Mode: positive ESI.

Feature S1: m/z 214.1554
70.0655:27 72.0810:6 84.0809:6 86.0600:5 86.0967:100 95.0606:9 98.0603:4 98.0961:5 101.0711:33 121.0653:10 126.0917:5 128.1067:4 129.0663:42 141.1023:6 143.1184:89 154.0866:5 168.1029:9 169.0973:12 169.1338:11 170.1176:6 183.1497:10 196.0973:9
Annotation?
Likely formula C10H19N3O2 ([M+H]+, ion C10H20N3O2+). Likely class: Carboxylic acids and derivatives. (p = 0.83). Eluted at 102 s.
Assigned peaks: m/z 70.0655 C4H8N+; m/z 72.0810 C4H10N+; m/z 84.0809 C5H10N+; m/z 86.0600 C4H8NO+; m/z 86.0967 C5H12N+; m/z 95.0606 C5H7N2+; m/z 98.0603 C5H8NO+; m/z 98.0961 C6H12N+; m/z 101.0711 C4H9N2O+; m/z 121.0653 C8H9O+; m/z 126.0917 C7H12NO+; m/z 128.1067 C7H14NO+; m/z 129.0663 C5H9N2O2+; m/z 141.1023 C7H13N2O+; m/z 143.1184 C7H15N2O+; m/z 154.0866 C8H12NO2+; m/z 168.1029 C9H14NO2+; m/z 169.0973 C8H13N2O2+; m/z 169.1338 C9H17N2O+; m/z 170.1176 C9H16NO2+

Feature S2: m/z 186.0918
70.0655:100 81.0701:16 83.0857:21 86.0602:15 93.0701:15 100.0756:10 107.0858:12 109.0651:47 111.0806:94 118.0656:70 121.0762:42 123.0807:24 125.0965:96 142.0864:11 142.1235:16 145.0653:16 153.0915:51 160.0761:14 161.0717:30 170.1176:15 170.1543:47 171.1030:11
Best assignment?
Best ion formula, uncertain: C12H12NO+. Eluted at 103 s.

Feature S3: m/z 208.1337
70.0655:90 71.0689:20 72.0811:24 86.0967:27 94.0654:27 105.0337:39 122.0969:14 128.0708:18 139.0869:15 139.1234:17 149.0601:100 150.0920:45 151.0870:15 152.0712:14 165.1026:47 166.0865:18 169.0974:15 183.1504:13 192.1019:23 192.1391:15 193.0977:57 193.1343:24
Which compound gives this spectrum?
Best ion formula, uncertain: C12H18NO2+. (p = 0.80). Eluted at 107 s.
Assigned peaks: m/z 70.0655 C4H8N+; m/z 72.0811 C4H10N+; m/z 86.0967 C5H12N+; m/z 94.0654 C6H8N+; m/z 105.0337 C7H5O+; m/z 122.0969 C8H12N+; m/z 128.0708 C6H10NO2+; m/z 149.0601 C9H9O2+; m/z 150.0920 C9H12NO+; m/z 152.0712 C8H10NO2+; m/z 166.0865 C9H12NO2+; m/z 192.1019 C11H14NO2+

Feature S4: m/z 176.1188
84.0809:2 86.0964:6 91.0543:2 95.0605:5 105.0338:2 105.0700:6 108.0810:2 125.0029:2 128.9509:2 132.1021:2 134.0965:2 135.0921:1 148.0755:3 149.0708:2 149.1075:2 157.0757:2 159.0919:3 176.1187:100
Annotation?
Best ion formula, uncertain: C10H14N3+. A better scan would help confirm this. (p = 0.87). Eluted at 108 s.
Assigned peaks: m/z 84.0809 C5H10N+; m/z 91.0543 C7H7+; m/z 95.0605 C5H7N2+; m/z 105.0700 C8H9+; m/z 108.0810 C7H10N+; m/z 134.0965 C9H12N+; m/z 135.0921 C8H11N2+; m/z 149.1075 C9H13N2+; m/z 159.0919 C10H11N2+; m/z 176.1187 C10H14N3+ precursor

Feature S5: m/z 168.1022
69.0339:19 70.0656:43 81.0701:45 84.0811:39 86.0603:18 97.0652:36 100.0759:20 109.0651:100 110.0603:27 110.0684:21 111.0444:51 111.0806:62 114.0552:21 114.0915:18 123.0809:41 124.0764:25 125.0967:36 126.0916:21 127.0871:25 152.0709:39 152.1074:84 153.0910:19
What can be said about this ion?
The ion is C9H14NO2+. A better scan would help confirm this. (p = 0.97). Eluted at 110 s.
Assigned peaks: m/z 69.0339 C4H5O+; m/z 70.0656 C4H8N+; m/z 81.0701 C6H9+; m/z 84.0811 C5H10N+; m/z 86.0603 C4H8NO+; m/z 97.0652 C6H9O+; m/z 100.0759 C5H10NO+; m/z 109.0651 C7H9O+; m/z 110.0603 C6H8NO+; m/z 111.0444 C6H7O2+; m/z 111.0806 C7H11O+; m/z 114.0552 C5H8NO2+; m/z 114.0915 C6H12NO+; m/z 123.0809 C8H11O+; m/z 124.0764 C7H10NO+; m/z 125.0967 C8H13O+; m/z 126.0916 C7H12NO+; m/z 152.0709 C8H10NO2+
Possible structures for C9H13NO2 [M+H]+ (probability): 8% Azaspirodecanedione, O=C1CC2(CCCC2)CC(=O)N1; 7% pyrithyldione, CCC1(CC)C(=O)C=CN=C1O; 85% none of these

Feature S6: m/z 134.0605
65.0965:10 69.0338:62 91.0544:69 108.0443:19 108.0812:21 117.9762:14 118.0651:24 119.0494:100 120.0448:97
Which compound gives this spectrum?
The ion is C8H8NO+. (p = 0.96). Eluted at 122 s.
Assigned peaks: m/z 69.0338 C4H5O+; m/z 91.0544 C7H7+; m/z 108.0443 C6H6NO+; m/z 120.0448 C7H6NO+

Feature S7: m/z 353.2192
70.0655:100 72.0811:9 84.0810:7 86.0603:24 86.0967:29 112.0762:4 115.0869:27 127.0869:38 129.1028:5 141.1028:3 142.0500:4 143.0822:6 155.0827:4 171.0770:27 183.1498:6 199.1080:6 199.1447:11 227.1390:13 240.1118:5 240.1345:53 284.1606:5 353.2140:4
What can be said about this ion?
Likely formula C17H28N4O4 ([M+H]+, ion C17H29N4O4+). Likely class: Carboxylic acids and derivatives. (p = 0.86). Eluted at 124 s.
Assigned peaks: m/z 70.0655 C4H8N+; m/z 72.0811 C4H10N+; m/z 84.0810 C5H10N+; m/z 86.0603 C4H8NO+; m/z 86.0967 C5H12N+; m/z 115.0869 C5H11N2O+; m/z 127.0869 C6H11N2O+; m/z 129.1028 C6H13N2O+; m/z 143.0822 C6H11N2O2+; m/z 155.0827 C7H11N2O2+; m/z 171.0770 C7H11N2O3+; m/z 183.1498 C10H19N2O+; m/z 199.1080 C9H15N2O3+; m/z 199.1447 C10H19N2O2+; m/z 227.1390 C11H19N2O3+; m/z 240.1345 C11H18N3O3+; m/z 284.1606 C13H22N3O4+

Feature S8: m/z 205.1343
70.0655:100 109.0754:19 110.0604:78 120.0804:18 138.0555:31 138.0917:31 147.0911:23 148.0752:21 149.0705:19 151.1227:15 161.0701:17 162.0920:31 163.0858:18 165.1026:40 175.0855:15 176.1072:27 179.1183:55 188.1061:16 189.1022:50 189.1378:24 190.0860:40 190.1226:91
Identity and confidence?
Best ion formula, uncertain: C12H17N2O+. A better scan would help confirm this. (p = 0.70). Eluted at 127 s.
Assigned peaks: m/z 70.0655 C4H8N+; m/z 109.0754 C6H9N2+; m/z 110.0604 C6H8NO+; m/z 120.0804 C8H10N+; m/z 138.0917 C8H12NO+; m/z 147.0911 C9H11N2+; m/z 148.0752 C9H10NO+; m/z 149.0705 C8H9N2O+; m/z 151.1227 C9H15N2+; m/z 162.0920 C10H12NO+; m/z 165.1026 C9H13N2O+; m/z 176.1072 C11H14NO+; m/z 179.1183 C10H15N2O+; m/z 189.1022 C11H13N2O+

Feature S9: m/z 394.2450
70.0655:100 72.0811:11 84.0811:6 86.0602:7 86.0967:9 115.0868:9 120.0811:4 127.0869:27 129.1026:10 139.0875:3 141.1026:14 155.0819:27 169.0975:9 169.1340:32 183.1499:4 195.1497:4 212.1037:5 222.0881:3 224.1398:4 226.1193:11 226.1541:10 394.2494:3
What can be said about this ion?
Ranked ion formulas (unconfirmed): C19H32N5O4+, score 0.29. By mass alone: 169.1340 C9H17N2O+, 169.0975 C8H13N2O2+, 155.0819 C7H11N2O2+, 141.1026 C7H13N2O+, 129.1026 C6H13N2O+, 127.0869 C6H11N2O+, 115.0868 C5H11N2O+, 86.0967 C5H12N+, 86.0602 C4H8NO+, 84.0811 C5H10N+, 72.0811 C4H10N+, 70.0655 C4H8N+. Eluted at 131 s.

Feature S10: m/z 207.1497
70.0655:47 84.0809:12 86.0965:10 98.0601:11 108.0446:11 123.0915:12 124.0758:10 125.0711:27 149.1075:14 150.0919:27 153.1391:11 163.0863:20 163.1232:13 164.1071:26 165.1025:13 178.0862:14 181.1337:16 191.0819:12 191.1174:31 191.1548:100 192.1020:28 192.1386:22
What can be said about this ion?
Best ion formula, uncertain: C12H19N2O+. A better scan would help confirm this. (p = 0.89). Eluted at 134 s.
Assigned peaks: m/z 70.0655 C4H8N+; m/z 84.0809 C5H10N+; m/z 86.0965 C5H12N+; m/z 98.0601 C5H8NO+; m/z 108.0446 C6H6NO+; m/z 123.0915 C7H11N2+; m/z 124.0758 C7H10NO+; m/z 125.0711 C6H9N2O+; m/z 149.1075 C9H13N2+; m/z 150.0919 C9H12NO+; m/z 153.1391 C9H17N2+; m/z 163.0863 C9H11N2O+; m/z 163.1232 C10H15N2+; m/z 164.1071 C10H14NO+; m/z 165.1025 C9H13N2O+; m/z 181.1337 C10H17N2O+; m/z 191.1174 C11H15N2O+

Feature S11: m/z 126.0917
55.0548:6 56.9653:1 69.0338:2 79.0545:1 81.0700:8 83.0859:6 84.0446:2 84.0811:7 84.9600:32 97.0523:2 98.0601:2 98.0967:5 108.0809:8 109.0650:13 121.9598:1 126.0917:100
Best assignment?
Likely formula C7H11NO ([M+H]+, ion C7H12NO+). (p = 0.83). Eluted at 136 s.
Assigned peaks: m/z 55.0548 C4H7+; m/z 69.0338 C4H5O+; m/z 79.0545 C6H7+; m/z 81.0700 C6H9+; m/z 83.0859 C6H11+; m/z 84.0446 C4H6NO+; m/z 84.0811 C5H10N+; m/z 98.0601 C5H8NO+; m/z 98.0967 C6H12N+; m/z 108.0809 C7H10N+; m/z 109.0650 C7H9O+; m/z 126.0917 C7H12NO+ precursor

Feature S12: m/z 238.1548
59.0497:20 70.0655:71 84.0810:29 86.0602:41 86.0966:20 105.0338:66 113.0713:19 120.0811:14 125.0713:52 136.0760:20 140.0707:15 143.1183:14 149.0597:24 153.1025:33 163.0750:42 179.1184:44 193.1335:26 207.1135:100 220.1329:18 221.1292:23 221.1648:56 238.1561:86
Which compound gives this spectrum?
Ranked ion formulas (unconfirmed): C12H20N3O2+, score 0.78. Under C12H20N3O2+: fragment formulas: 221.1292 C12H17N2O2+, 207.1135 C11H15N2O2+, 193.1335 C11H17N2O+, 179.1184 C10H15N2O+, 163.0750 C10H11O2+, 153.1025 C8H13N2O+, 149.0597 C9H9O2+, 143.1183 C7H15N2O+, 140.0707 C7H10NO2+, 136.0760 C8H10NO+, 125.0713 C6H9N2O+, 120.0811 C8H10N+, 113.0713 C5H9N2O+, 105.0338 C7H5O+, 86.0966 C5H12N+, 86.0602 C4H8NO+, 84.0810 C5H10N+, 70.0655 C4H8N+, 59.0497 C3H7O+. Mass differences fit NH3 to 221.1292, CH5N to 207.1135, CH3NO to 193.1335. Eluted at 137 s.

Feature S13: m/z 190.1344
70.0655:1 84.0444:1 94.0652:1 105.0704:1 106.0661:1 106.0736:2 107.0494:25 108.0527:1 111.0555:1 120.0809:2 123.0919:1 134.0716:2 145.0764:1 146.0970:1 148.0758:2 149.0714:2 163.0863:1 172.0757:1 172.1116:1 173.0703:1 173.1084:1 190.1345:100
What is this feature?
The ion is C11H16N3+. A better scan would help confirm this. Eluted at 138 s.

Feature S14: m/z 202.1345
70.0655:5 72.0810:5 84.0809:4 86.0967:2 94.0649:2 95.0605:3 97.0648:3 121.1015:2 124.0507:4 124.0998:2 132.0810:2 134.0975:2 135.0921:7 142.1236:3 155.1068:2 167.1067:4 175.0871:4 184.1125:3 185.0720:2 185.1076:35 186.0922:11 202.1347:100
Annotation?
Best ion formula, uncertain: C12H16N3+. (p = 0.57). Eluted at 140 s.
Assigned peaks: m/z 70.0655 C4H8N+; m/z 72.0810 C4H10N+; m/z 84.0809 C5H10N+; m/z 86.0967 C5H12N+; m/z 94.0649 C6H8N+; m/z 95.0605 C5H7N2+; m/z 121.1015 C9H13+; m/z 132.0810 C9H10N+; m/z 134.0975 C9H12N+; m/z 135.0921 C8H11N2+; m/z 185.1076 C12H13N2+; m/z 202.1347 C12H16N3+ precursor

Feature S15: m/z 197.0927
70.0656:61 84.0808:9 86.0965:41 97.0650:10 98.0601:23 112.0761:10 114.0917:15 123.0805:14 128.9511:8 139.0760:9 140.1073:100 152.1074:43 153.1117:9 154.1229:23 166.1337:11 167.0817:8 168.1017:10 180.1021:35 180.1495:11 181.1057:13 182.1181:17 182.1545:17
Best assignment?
Best ion formula, uncertain: C9H13N2O3+. A better scan would help confirm this. Much of the strong signal is not assigned to this ion. Eluted at 141 s.

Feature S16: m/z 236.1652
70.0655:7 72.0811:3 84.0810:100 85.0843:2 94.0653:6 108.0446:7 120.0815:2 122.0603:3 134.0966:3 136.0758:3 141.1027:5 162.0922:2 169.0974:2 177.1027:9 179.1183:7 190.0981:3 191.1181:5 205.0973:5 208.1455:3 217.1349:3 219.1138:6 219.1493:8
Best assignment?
Likely formula C14H21NO2 ([M+H]+, ion C14H22NO2+). (p = 0.86). Eluted at 145 s.
Assigned peaks: m/z 70.0655 C4H8N+; m/z 84.0810 C5H10N+; m/z 94.0653 C6H8N+; m/z 108.0446 C6H6NO+

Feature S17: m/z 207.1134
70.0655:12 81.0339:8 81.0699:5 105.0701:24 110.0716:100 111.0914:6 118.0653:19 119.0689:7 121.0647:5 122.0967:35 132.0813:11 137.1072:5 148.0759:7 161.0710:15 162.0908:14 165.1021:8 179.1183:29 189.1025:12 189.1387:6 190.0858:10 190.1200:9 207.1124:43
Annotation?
Likely formula C11H14N2O2 ([M+H]+, ion C11H15N2O2+). (p = 0.85). Eluted at 149 s.
Assigned peaks: m/z 70.0655 C4H8N+; m/z 81.0339 C5H5O+; m/z 81.0699 C6H9+; m/z 105.0701 C8H9+; m/z 111.0914 C6H11N2+; m/z 118.0653 C8H8N+; m/z 121.0647 C8H9O+; m/z 122.0967 C8H12N+; m/z 132.0813 C9H10N+; m/z 137.1072 C8H13N2+; m/z 148.0759 C9H10NO+; m/z 161.0710 C9H9N2O+; m/z 162.0908 C10H12NO+; m/z 165.1021 C9H13N2O+; m/z 179.1183 C10H15N2O+; m/z 189.1025 C11H13N2O+; m/z 190.0858 C11H12NO2+; m/z 207.1124 C11H15N2O2+ precursor

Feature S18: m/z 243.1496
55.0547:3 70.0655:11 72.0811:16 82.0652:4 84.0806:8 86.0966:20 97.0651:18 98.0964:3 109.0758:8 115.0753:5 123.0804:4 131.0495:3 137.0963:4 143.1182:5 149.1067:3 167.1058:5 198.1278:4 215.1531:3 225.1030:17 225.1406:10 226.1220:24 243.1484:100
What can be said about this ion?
The ion is C15H19N2O+. (p = 0.99). Eluted at 153 s.
Assigned peaks: m/z 55.0547 C4H7+; m/z 70.0655 C4H8N+; m/z 72.0811 C4H10N+; m/z 82.0652 C5H8N+; m/z 84.0806 C5H10N+; m/z 86.0966 C5H12N+; m/z 97.0651 C6H9O+; m/z 98.0964 C6H12N+; m/z 109.0758 C6H9N2+; m/z 123.0804 C8H11O+; m/z 131.0495 C9H7O+; m/z 137.0963 C9H13O+; m/z 143.1182 C7H15N2O+; m/z 149.1067 C9H13N2+; m/z 198.1278 C14H16N+; m/z 243.1484 C15H19N2O+ precursor

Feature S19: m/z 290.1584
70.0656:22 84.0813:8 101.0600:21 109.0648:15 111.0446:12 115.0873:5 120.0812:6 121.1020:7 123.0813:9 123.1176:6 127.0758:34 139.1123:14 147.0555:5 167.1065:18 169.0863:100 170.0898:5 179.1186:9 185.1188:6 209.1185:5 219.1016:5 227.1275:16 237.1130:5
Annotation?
By mass alone: 139.1123 C9H15O+, 127.0758 C7H11O2+, 121.1020 C9H13+, 120.0812 C8H10N+, 111.0446 C6H7O2+, 109.0648 C7H9O+, 101.0600 C5H9O2+, 84.0813 C5H10N+, 70.0656 C4H8N+. Eluted at 154 s.

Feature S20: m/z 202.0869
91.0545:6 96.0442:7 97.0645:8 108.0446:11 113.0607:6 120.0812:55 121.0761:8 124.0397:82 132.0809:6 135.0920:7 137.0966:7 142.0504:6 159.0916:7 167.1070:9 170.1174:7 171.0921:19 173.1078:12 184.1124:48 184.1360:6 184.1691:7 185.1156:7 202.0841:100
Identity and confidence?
Best ion formula, uncertain: C12H12NO2+. Another ion of the same compound would help confirm this. (p = 0.60). Eluted at 156 s.
Assigned peaks: m/z 91.0545 C7H7+; m/z 96.0442 C5H6NO+; m/z 97.0645 C6H9O+; m/z 108.0446 C6H6NO+; m/z 113.0607 C6H9O2+; m/z 120.0812 C8H10N+; m/z 124.0397 C6H6NO2+; m/z 132.0809 C9H10N+

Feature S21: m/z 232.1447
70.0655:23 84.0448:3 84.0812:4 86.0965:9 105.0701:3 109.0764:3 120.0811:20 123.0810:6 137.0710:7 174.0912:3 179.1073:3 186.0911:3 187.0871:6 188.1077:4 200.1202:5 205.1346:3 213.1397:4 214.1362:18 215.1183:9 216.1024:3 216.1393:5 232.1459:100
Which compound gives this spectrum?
Likely formula C13H17N3O ([M+H]+, ion C13H18N3O+). (p = 0.77). Eluted at 158 s.
Assigned peaks: m/z 70.0655 C4H8N+; m/z 84.0448 C4H6NO+; m/z 84.0812 C5H10N+; m/z 86.0965 C5H12N+; m/z 105.0701 C8H9+; m/z 109.0764 C6H9N2+; m/z 120.0811 C8H10N+; m/z 123.0810 C8H11O+; m/z 137.0710 C7H9N2O+; m/z 174.0912 C11H12NO+; m/z 186.0911 C12H12NO+; m/z 187.0871 C11H11N2O+; m/z 188.1077 C12H14NO+; m/z 205.1346 C12H17N2O+; m/z 215.1183 C13H15N2O+; m/z 232.1459 C13H18N3O+ precursor

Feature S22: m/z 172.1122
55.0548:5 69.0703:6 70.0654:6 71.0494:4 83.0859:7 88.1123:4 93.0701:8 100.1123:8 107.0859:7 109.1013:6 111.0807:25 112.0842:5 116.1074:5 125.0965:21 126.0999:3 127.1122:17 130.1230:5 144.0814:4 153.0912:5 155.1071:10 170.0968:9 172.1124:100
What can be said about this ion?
Best ion formula, uncertain: C12H14N+. Eluted at 162 s.

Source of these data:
Sample origin: Homo sapiens
MS platform: Q Exactive
Study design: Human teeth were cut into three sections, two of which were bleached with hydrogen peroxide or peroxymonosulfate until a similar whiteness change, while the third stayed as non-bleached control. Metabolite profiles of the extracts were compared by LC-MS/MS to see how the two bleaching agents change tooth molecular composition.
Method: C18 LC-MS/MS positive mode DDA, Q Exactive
Treatment: hydrogen peroxide bleaching
Material: tooth crown (enamel and dentin)
Study: phase 3 300 human teeth samples
